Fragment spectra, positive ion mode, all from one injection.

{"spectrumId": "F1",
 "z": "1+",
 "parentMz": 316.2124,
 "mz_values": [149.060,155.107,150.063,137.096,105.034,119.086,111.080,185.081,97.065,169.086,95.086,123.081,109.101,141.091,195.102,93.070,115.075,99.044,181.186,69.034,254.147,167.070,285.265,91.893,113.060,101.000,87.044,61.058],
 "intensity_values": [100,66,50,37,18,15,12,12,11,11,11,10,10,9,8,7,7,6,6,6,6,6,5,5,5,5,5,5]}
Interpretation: Ion formula probably C16H30NO5+. (p = 0.59). Retention 3.3 min.
Fragment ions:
  69.034 = C4H5O+
  87.044 = C4H7O2+
  93.070 = C7H9+
  95.086 = C7H11+
  97.065 = C6H9O+
  99.044 = C5H7O2+
  105.034 = C7H5O+
  109.101 = C8H13+
  111.080 = C7H11O+
  113.060 = C6H9O2+
  115.075 = C6H11O2+
  119.086 = C9H11+ (C7H19NO5 lost)
  123.081 = C8H11O+ (C8H19NO4 lost)
  137.096 = C9H13O+ (C7H17NO4 lost)
  141.091 = C8H13O2+ (C8H17NO3 lost)
  149.060 = C9H9O2+ (C7H21NO3 lost)
  155.107 = C9H15O2+ (C7H15NO3 lost)
  167.070 = C9H11O3+ (C7H19NO2 lost)
  169.086 = C9H13O3+ (C7H17NO2 lost)
  185.081 = C9H13O4+ (C7H17NO lost)

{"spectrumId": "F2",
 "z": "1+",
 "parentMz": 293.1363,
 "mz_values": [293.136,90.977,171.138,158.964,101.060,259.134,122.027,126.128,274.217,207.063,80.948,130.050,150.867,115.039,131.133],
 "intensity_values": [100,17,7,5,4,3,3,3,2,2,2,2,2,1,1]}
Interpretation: Ion formula C14H22NaO5+; adduct and structure open. Another ion of the same compound would help confirm this. Retention 3.3 min.

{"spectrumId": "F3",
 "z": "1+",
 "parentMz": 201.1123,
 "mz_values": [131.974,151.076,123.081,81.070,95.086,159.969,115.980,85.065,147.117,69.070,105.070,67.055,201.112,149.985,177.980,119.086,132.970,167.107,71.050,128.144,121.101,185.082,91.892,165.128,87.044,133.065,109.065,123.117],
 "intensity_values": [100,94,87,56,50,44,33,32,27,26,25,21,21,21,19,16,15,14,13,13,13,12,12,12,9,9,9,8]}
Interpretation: Ion formula C10H17O4+; adduct and structure open. (p = 0.95). Retention 3.3 min.
Fragment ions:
  67.055 = C5H7+ (C5H10O4 lost)
  69.070 = C5H9+ (C5H8O4 lost)
  71.050 = C4H7O+ (C6H10O3 lost)
  81.070 = C6H9+ (C4H8O4 lost)
  85.065 = C5H9O+ (C5H8O3 lost)
  87.044 = C4H7O2+ (C6H10O2 lost)
  95.086 = C7H11+ (C3H6O4 lost)
  105.070 = C8H9+ (C2H8O4 lost)
  109.065 = C7H9O+ (C3H8O3 lost)
  119.086 = C9H11+ (CH6O4 lost)
  121.101 = C9H13+ (CH4O4 lost)
  123.081 = C8H11O+ (C2H6O3 lost)
  123.117 = C9H15+ (CH2O4 lost)
  133.065 = C9H9O+ (CH8O3 lost)
  151.076 = C9H11O2+ (CH6O2 lost)
  185.082 = C9H13O4+ (CH4 lost)
  201.112 = C10H17O4+ (precursor)

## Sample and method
Organism: Mus musculus
Mass spectrometer: Q Exactive
Study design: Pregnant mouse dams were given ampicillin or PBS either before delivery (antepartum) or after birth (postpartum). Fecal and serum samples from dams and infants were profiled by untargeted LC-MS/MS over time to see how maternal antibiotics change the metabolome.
Material: serum
Method: C18 positive mode DDA Q Exactive
Title: Maternal Infant Mouse Antibiotics
Repository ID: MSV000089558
